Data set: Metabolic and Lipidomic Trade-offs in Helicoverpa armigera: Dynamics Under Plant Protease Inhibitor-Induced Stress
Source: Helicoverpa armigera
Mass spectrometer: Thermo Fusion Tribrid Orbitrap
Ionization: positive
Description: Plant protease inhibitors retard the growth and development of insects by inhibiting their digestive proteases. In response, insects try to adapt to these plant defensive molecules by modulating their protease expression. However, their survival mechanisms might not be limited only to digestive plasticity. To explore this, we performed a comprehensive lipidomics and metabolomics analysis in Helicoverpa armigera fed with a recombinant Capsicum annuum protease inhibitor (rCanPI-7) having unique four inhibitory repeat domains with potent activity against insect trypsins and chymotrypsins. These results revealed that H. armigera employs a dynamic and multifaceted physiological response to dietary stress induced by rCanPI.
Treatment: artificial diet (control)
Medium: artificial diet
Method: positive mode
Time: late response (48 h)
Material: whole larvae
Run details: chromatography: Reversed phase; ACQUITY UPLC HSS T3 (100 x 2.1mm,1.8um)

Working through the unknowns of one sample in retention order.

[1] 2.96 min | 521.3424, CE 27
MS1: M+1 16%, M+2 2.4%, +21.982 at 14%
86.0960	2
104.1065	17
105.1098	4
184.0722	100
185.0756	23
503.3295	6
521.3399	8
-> Probably LPC 18:2, C26H50NO7P, as [M+H]+. The selected precursor is its M+1 isotope peak.

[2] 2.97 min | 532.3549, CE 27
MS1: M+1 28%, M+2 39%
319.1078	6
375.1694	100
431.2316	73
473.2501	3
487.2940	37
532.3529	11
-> Losses from the precursor: C2H7N to 487.2940. Tentative formulas, best first: C32H51ClNO3+ (score 0.18, explains 72%). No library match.

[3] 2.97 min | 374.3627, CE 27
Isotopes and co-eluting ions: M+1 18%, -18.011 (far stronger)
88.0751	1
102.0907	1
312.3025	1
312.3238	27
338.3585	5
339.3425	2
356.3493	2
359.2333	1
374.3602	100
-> [M+H]+ of C22H47NO3; a weak lead is 2-[hexadecyl-[2-(2-hydroxyethoxy)ethyl]amino]ethanol, CCCCCCCCCCCCCCCCN(CCO)CCOCCO or something close to it.
Fragment ions: 374.3602 C22H48NO3+ precursor | 356.3493 C22H46NO2+ loss of H2O | 312.3238 C20H42NO+ loss of C2H6O2
Structure candidates for C22H47NO3 [M+H]+, most likely first: 2-[hexadecyl-[2-(2-hydroxyethoxy)ethyl]amino]ethanol, CCCCCCCCCCCCCCCCN(CCO)CCOCCO (0.59) | 1-[bis(2-hydroxyethyl)amino]octadecan-2-ol, CCCCCCCCCCCCCCCCC(O)CN(CCO)CCO (0.03) | none of these (0.38)

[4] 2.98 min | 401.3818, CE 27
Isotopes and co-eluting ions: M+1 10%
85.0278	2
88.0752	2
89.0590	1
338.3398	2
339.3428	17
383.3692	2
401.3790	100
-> The ion is C24H50NO3+. The selected precursor is its M+1 isotope peak.

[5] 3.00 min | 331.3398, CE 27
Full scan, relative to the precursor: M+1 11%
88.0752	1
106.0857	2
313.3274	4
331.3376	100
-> The ion is C20H44NO2+. The selected precursor is its M+1 isotope peak.

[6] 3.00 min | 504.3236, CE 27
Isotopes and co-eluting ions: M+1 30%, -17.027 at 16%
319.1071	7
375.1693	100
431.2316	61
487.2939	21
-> Ion formula probably C29H47NO4P+.
Fragment ions: 487.2939 C29H44O4P+ loss of NH3 | 431.2316 C25H36O4P+ loss of C4H11N | 375.1693 C21H28O4P+ | 319.1071 C17H20O4P+
Structure candidates for C29H43O4P [M+NH4]+, most likely first: CC(C)(C)c1cc2c(c(C(C)(C)C)c1)OP(=O)(O)Oc1c(cc(C(C)(C)C)cc1C(C)(C)C)C2 (0.47) | none of these (0.53)

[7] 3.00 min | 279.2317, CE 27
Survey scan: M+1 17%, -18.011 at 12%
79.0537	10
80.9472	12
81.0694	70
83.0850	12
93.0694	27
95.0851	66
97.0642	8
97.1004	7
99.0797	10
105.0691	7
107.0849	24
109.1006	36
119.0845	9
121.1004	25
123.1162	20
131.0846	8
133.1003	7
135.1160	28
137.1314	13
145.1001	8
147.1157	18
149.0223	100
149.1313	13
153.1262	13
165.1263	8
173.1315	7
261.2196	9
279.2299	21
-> The ion is C18H31O2+. Possibly formed in the source.
Fragment ions: 279.2299 C18H31O2+ precursor | 261.2196 C18H29O+ loss of H2O | 165.1263 C11H17O+ | 153.1262 C10H17O+ | 149.1313 C11H17+ | 147.1157 C11H15+ | 145.1001 C11H13+ | 137.1314 C10H17+ | 135.1160 C10H15+ | 133.1003 C10H13+ | 131.0846 C10H11+ | 123.1162 C9H15+ | 121.1004 C9H13+ | 119.0845 C9H11+ | 109.1006 C8H13+ | 107.0849 C8H11+ | 105.0691 C8H9+ | 99.0797 C6H11O+ | 97.1004 C7H13+ | 97.0642 C6H9O+ | 95.0851 C7H11+ | 93.0694 C7H9+ | 83.0850 C6H11+ | 81.0694 C6H9+ | 79.0537 C6H7+

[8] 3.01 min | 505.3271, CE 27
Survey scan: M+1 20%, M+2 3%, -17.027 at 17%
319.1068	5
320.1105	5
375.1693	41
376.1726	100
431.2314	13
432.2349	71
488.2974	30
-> Ion formula probably C29H47NO4P+. The selected precursor is its M+1 isotope peak.

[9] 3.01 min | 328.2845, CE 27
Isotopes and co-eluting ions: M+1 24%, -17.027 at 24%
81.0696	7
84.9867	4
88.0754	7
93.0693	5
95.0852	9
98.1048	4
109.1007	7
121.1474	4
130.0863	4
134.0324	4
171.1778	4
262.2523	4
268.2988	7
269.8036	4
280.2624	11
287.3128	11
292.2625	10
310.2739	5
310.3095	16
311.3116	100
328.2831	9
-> The ion is C19H38NO3+. Another ion of the same compound would help confirm this. Some main peaks are unassigned, so the spectrum may be mixed.

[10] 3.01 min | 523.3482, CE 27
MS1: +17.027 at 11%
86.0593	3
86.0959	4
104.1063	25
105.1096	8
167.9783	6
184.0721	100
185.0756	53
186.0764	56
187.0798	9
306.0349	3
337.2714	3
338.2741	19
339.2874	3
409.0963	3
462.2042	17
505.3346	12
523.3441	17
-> Losses from the precursor: H2O to 505.3346. Low-mass fragments fit 104.1063 C5H14NO+. Commonly read as 104.1063 (choline), though other structures fit. Formula: undetermined. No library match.

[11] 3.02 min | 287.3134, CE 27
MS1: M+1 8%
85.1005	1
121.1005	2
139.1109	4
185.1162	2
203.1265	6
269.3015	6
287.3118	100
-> The ion is C18H40NO+. The selected precursor is its M+1 isotope peak.

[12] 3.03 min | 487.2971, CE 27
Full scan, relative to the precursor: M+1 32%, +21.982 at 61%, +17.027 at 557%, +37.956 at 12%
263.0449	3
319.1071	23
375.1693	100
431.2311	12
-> Tentatively CC(C)(C)c1cc2c(c(C(C)(C)C)c1)OP(=O)(O)Oc1c(cc(C(C)(C)C)cc1C(C)(C)C)C2 (C29H43O4P, [M+H]+).
Fragment ions: 431.2311 C25H36O4P+ loss of C4H8 | 375.1693 C21H28O4P+ | 319.1071 C17H20O4P+
Structure candidates for C29H43O4P [M+H]+, most likely first: CC(C)(C)c1cc2c(c(C(C)(C)C)c1)OP(=O)(O)Oc1c(cc(C(C)(C)C)cc1C(C)(C)C)C2 (0.54) | CC(C)(C)c1ccc2c(C(C)(C)C)c1Cc1c(C(C)(C)C)ccc(c1C(C)(C)C)OP(=O)(O)O2 (0.04) | COP1(=O)Oc2c(cc(C(C)(C)C)cc2C(C)(C)C)-c2cc(C(C)(C)C)cc(C(C)(C)C)c2O1 (0.04) | CC(C)(C)c1cc2c(c(C(C)(C)C)c1)Cc1c(cc(C(C)(C)C)cc1C(C)(C)C)OP(=O)(O)O2 (0.04) | none of these (0.34)

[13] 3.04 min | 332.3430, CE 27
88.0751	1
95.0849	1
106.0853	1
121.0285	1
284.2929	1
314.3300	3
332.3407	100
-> Losses from the precursor: H2O to 314.3300. Low-mass fragments fit 106.0853 C4H12NO2+, 95.0849 C7H11+, 88.0751 C4H10NO+. Formula: undetermined. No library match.

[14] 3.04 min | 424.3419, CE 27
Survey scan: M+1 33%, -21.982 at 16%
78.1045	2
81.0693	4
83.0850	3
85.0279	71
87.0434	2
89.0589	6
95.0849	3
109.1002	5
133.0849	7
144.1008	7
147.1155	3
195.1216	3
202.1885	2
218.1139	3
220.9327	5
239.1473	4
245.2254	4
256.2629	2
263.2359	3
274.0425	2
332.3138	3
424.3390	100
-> The ion is C25H46NO4+.
Fragment ions: 424.3390 C25H46NO4+ precursor | 245.2254 C18H29+ | 147.1155 C11H15+ | 144.1008 C7H14NO2+ | 109.1002 C8H13+ | 95.0849 C7H11+ | 85.0279 C4H5O2+ | 81.0693 C6H9+

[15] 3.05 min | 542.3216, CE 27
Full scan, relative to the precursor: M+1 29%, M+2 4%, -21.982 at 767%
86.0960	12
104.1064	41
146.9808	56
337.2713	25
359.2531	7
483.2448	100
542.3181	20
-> C26H50NNaO7P+; most likely C26H50NO7P as [M+Na]+. No structure assigned.
Fragment ions: 542.3181 C26H50NNaO7P+ precursor | 483.2448 C23H41NaO7P+ loss of C3H9N | 359.2531 C21H36NaO3+ | 337.2713 C21H37O3+ | 146.9808 C2H5NaO4P+ | 104.1064 C5H14NO+ | 86.0960 C5H12N+

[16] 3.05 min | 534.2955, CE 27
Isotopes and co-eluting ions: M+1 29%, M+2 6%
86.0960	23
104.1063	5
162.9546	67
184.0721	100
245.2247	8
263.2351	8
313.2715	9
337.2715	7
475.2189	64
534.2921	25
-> A weak lead: LPC 16:0, C24H50NO7P, [M+K]+.
Fragment ions: 534.2921 C24H50KNO7P+ precursor | 475.2189 C21H41KO7P+ loss of C3H9N | 337.2715 C21H37O3+ | 313.2715 C19H37O3+ | 263.2351 C18H31O+ | 245.2247 C18H29+ | 162.9546 C2H5KO4P+ | 104.1063 C5H14NO+ | 86.0960 C5H12N+

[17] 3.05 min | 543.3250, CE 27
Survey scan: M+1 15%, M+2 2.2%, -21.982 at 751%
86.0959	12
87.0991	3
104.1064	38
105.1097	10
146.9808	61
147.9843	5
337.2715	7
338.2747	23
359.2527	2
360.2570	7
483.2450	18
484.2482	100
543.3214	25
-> The ion is C26H50NNaO7P+. Class: Glycerophospholipids. The selected precursor is its M+1 isotope peak.

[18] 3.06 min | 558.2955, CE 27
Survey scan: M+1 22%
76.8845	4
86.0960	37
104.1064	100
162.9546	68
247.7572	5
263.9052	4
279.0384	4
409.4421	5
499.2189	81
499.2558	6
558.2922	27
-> Probably LPC 18:2, C26H50NO7P, as [M+K]+.
Fragment ions: 558.2922 C26H50KNO7P+ precursor | 499.2558 C24H45KO6P+ loss of C2H5NO | 499.2189 C23H41KO7P+ loss of C3H9N | 279.0384 C8H17KO6P+ | 162.9546 C2H5KO4P+ | 104.1064 C5H14NO+ | 86.0960 C5H12N+

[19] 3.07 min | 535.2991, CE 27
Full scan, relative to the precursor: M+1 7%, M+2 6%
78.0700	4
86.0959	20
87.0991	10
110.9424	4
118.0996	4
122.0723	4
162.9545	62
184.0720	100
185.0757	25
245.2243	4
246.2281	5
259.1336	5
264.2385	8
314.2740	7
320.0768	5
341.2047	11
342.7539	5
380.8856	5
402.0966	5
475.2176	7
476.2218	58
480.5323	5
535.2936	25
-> A weak lead: LPC 16:0, C24H50NO7P, [M+K]+. The selected precursor is its M+1 isotope peak.
